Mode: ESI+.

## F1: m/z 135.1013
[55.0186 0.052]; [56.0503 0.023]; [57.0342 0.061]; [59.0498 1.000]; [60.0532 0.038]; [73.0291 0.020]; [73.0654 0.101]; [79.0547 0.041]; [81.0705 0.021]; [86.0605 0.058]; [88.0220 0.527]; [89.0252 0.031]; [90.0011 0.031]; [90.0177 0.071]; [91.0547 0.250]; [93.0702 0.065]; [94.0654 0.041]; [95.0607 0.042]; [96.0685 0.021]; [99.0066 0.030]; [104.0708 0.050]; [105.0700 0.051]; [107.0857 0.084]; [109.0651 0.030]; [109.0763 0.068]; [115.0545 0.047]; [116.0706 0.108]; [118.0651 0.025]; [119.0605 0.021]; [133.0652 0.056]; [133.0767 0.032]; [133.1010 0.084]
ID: Low-mass fragments fit 104.0708 C4H10NO2+, 73.0654 C4H9O+, 59.0498 C3H7O+. Retention 14.1 min.

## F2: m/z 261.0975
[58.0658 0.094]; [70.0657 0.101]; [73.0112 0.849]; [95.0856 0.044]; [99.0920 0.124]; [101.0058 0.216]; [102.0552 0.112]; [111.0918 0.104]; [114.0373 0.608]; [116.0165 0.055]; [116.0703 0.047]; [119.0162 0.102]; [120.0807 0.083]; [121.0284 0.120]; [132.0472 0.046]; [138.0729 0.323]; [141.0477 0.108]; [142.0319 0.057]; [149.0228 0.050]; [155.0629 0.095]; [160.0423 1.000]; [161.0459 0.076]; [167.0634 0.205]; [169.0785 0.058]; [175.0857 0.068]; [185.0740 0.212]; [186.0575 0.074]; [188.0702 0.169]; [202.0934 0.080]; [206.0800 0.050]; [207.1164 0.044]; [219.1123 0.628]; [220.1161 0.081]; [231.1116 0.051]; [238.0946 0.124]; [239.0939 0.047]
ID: Low-mass fragments fit 120.0807 C8H10N+, 111.0918 C6H11N2+, 102.0552 C4H8NO2+, 99.0920 C5H11N2+, 70.0657 C4H8N+, 58.0658 C3H8N+. Retention 14.1 min.

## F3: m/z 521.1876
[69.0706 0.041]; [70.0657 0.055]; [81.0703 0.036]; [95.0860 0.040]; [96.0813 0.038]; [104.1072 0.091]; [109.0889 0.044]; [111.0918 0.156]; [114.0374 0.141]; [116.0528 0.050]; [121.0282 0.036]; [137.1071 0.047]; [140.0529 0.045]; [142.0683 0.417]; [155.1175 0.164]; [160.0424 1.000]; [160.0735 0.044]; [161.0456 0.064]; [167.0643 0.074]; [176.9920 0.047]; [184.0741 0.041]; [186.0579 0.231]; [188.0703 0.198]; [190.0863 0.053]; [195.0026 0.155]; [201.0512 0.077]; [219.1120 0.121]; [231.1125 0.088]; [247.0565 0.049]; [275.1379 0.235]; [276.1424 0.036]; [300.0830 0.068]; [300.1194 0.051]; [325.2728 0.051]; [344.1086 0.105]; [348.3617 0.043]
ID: Low-mass fragments fit 111.0918 C6H11N2+, 104.1072 C5H14NO+, 70.0657 C4H8N+. Retention 14.1 min.

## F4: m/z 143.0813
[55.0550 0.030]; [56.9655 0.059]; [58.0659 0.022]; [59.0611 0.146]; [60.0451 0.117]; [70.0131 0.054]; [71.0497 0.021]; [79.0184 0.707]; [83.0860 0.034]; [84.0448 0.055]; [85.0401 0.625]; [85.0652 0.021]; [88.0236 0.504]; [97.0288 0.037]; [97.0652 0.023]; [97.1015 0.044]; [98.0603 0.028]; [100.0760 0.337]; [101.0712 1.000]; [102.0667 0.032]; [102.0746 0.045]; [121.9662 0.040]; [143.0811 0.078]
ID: Low-mass fragments fit 101.0712 C4H9N2O+, 100.0760 C5H10NO+, 85.0401 C3H5N2O+, 84.0448 C4H6NO+, 60.0451 C2H6NO+, 59.0611 C2H7N2+. Retention 14.1 min.

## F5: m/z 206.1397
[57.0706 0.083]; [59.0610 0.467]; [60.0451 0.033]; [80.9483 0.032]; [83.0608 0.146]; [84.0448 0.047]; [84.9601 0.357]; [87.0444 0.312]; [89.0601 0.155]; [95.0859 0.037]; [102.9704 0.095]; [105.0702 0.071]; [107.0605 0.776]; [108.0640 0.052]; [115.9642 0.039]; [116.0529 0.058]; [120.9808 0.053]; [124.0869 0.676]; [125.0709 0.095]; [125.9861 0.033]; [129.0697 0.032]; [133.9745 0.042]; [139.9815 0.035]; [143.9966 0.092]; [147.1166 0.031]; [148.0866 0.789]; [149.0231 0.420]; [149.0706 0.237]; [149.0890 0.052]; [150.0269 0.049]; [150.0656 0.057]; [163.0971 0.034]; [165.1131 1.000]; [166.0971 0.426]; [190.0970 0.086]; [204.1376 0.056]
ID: Low-mass fragments fit 124.0869 C6H10N3+, 107.0605 C6H7N2+, 89.0601 C4H9O2+, 87.0444 C4H7O2+, 83.0608 C4H7N2+, 59.0610 C2H7N2+, 57.0706 C4H9+. Often a marker: 89.0601 (polyethylene glycol unit); isomers are possible. Retention 14.2 min.

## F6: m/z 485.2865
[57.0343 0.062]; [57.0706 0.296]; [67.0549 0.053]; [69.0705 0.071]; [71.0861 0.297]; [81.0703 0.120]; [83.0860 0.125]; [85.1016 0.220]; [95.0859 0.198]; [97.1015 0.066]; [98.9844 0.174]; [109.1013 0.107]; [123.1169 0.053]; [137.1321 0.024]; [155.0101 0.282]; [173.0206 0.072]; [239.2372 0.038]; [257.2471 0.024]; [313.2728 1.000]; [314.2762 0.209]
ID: Low-mass fragments fit 123.1169 C9H15+, 109.1013 C8H13+, 97.1015 C7H13+, 95.0859 C7H11+, 85.1016 C6H13+, 83.0860 C6H11+, 81.0703 C6H9+, 71.0861 C5H11+, 69.0705 C5H9+, 67.0549 C5H7+, 57.0706 C4H9+. Retention 14.2 min.

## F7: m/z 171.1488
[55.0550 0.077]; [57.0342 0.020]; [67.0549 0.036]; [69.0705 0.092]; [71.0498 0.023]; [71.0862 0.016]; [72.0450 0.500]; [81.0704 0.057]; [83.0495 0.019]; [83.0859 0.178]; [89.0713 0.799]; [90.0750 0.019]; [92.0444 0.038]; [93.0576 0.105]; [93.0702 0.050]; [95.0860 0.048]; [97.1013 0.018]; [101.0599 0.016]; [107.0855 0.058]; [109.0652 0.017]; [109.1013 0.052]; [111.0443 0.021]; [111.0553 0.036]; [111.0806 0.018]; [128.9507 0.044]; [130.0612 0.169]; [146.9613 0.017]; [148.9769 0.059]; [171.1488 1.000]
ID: Low-mass fragments fit 109.1013 C8H13+, 95.0860 C7H11+, 89.0713 C3H9N2O+, 83.0859 C6H11+, 81.0704 C6H9+, 72.0450 C3H6NO+, 69.0705 C5H9+. Retention 14.2 min.

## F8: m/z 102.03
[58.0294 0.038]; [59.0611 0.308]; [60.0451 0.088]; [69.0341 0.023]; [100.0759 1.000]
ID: No confident match or formula. Retention 14.3 min.

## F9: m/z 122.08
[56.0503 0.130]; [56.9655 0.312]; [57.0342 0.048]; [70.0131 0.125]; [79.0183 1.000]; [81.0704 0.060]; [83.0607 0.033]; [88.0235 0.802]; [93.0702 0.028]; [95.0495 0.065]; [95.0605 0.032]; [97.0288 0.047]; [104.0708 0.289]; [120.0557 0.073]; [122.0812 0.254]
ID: Low-mass fragments fit 104.0708 C4H10NO2+. Retention 14.3 min.

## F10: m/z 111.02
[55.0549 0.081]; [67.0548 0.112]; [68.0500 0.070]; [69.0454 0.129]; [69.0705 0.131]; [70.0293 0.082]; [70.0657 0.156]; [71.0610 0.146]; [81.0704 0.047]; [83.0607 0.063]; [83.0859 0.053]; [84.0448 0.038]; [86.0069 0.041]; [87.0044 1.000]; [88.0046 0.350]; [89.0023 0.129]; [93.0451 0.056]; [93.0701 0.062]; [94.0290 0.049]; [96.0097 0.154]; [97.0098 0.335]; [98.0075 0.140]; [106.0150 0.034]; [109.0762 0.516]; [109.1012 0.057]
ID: No annotation. Retention 14.3 min.

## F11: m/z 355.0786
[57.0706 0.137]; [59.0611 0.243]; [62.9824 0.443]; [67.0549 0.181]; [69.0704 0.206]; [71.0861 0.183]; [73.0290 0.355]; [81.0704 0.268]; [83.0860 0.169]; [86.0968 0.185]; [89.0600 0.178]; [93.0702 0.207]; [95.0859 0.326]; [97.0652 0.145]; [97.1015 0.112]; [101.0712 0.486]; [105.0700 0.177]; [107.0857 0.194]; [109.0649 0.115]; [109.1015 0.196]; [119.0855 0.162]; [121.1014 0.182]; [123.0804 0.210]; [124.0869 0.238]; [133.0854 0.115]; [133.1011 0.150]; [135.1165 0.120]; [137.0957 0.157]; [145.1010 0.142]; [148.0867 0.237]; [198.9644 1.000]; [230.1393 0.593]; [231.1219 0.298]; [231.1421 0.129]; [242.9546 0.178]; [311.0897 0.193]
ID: Low-mass fragments fit 145.1010 C11H13+, 133.1011 C10H13+, 124.0869 C6H10N3+, 123.0804 C8H11O+, 121.1014 C9H13+, 119.0855 C9H11+, 109.1015 C8H13+, 109.0649 C7H9O+, 107.0857 C8H11+, 105.0700 C8H9+, 101.0712 C4H9N2O+, 97.1015 C7H13+, 97.0652 C6H9O+, 95.0859 C7H11+, 93.0702 C7H9+, 89.0600 C4H9O2+, 86.0968 C5H12N+, 83.0860 C6H11+, 81.0704 C6H9+, 73.0290 C3H5O2+, 71.0861 C5H11+, 69.0704 C5H9+, 67.0549 C5H7+, 59.0611 C2H7N2+, 57.0706 C4H9+. Often a marker: 89.0600 (polyethylene glycol unit), 86.0968 (leucine or isoleucine immonium); isomers are possible. Retention 14.3 min.

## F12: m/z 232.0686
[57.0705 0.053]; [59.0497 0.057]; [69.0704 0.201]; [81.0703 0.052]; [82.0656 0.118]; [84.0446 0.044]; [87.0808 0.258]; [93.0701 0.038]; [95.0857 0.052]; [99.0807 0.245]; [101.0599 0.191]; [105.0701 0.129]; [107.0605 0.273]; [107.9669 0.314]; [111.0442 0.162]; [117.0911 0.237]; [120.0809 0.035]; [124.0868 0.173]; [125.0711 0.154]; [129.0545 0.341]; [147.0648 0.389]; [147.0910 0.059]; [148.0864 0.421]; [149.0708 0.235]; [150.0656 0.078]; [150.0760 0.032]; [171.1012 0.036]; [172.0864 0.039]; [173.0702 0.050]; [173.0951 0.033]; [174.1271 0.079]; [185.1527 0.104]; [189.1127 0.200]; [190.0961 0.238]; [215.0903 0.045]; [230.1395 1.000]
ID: Low-mass fragments fit 125.0711 C6H9N2O+, 124.0868 C6H10N3+, 111.0442 C6H7O2+, 107.0605 C6H7N2+, 101.0599 C5H9O2+, 82.0656 C5H8N+, 81.0703 C6H9+, 69.0704 C5H9+, 59.0497 C3H7O+, 57.0705 C4H9+. Retention 14.3 min.

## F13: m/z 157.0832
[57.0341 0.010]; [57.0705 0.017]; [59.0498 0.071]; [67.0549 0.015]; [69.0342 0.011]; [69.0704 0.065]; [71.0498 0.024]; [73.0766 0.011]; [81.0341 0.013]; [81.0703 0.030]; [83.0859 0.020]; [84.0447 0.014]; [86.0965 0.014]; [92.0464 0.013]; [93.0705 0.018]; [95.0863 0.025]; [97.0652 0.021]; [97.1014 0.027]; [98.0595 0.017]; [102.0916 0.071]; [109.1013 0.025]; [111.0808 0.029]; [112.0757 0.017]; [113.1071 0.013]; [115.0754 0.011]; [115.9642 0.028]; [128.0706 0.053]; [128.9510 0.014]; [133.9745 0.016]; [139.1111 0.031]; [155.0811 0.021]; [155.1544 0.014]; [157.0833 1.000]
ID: Low-mass fragments fit 128.0706 C6H10NO2+, 115.0754 C6H11O2+, 112.0757 C6H10NO+, 84.0447 C4H6NO+, 59.0498 C3H7O+, 57.0705 C4H9+. Often a marker: 84.0447 (glutamate or glutamine fragment); isomers are possible. Retention 14.3 min.

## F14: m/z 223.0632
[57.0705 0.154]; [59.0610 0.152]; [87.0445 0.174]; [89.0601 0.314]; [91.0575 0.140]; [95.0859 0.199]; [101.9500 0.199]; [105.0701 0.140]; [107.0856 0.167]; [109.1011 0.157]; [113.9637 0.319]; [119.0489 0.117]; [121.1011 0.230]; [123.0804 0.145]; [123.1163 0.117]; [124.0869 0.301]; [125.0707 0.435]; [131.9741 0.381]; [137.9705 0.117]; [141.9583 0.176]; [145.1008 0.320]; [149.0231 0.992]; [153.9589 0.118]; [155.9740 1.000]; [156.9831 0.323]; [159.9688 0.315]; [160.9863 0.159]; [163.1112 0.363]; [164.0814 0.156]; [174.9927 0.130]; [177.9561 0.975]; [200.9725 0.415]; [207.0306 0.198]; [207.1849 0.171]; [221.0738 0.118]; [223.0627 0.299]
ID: Low-mass fragments fit 124.0869 C6H10N3+, 107.0856 C8H11+, 105.0701 C8H9+, 95.0859 C7H11+, 89.0601 C4H9O2+, 87.0445 C4H7O2+, 59.0610 C2H7N2+, 57.0705 C4H9+. Often a marker: 89.0601 (polyethylene glycol unit); isomers are possible. Retention 14.3 min.

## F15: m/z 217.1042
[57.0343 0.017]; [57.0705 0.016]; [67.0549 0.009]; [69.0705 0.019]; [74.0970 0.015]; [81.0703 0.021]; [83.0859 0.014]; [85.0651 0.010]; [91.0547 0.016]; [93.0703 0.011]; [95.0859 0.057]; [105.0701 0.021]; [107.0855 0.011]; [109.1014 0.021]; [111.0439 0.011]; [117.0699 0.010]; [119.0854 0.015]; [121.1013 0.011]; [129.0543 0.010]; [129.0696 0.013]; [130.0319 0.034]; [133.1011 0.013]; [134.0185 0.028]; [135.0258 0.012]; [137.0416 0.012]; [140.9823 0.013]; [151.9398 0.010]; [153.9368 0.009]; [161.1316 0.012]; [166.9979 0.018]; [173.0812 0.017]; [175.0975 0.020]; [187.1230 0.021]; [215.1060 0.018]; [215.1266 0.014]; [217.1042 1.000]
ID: Low-mass fragments fit 173.0812 C8H13O4+, 133.1011 C10H13+, 119.0854 C9H11+, 117.0699 C9H9+, 107.0855 C8H11+, 105.0701 C8H9+, 93.0703 C7H9+, 91.0547 C7H7+, 81.0703 C6H9+, 67.0549 C5H7+, 57.0705 C4H9+. Often a marker: 91.0547 (benzyl or tropylium); isomers are possible. Retention 14.3 min.

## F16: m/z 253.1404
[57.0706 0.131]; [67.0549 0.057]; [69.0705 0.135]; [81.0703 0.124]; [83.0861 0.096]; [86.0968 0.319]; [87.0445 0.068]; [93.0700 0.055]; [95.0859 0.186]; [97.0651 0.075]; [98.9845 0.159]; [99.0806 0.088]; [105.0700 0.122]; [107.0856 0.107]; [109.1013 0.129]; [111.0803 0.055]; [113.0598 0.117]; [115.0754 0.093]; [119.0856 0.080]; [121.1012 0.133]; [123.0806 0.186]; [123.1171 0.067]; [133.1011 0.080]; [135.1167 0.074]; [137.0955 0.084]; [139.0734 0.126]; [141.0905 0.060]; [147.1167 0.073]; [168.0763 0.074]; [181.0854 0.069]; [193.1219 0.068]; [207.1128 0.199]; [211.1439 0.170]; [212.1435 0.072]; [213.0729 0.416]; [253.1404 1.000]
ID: Low-mass fragments fit 123.1171 C9H15+, 115.0754 C6H11O2+, 113.0598 C6H9O2+, 109.1013 C8H13+, 99.0806 C6H11O+, 97.0651 C6H9O+, 95.0859 C7H11+, 87.0445 C4H7O2+, 86.0968 C5H12N+, 83.0861 C6H11+, 81.0703 C6H9+, 69.0705 C5H9+, 67.0549 C5H7+. Often a marker: 86.0968 (leucine or isoleucine immonium); isomers are possible. Retention 14.3 min.

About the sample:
Sample origin: Nostoc punctiforme
Instrument: Q Exactive
Preparation in this study: Colonies and surrounding agar extracted; analysed by UPLC-MS on a Q Exactive.
Genotype: pks2 knockout
Medium: BG110 agar (no nitrogen)
Strain: ATCC 29133 (PCC 73102)
Extract: colony and surrounding agar
Study: Nostoc punctiforme ATCC 29133
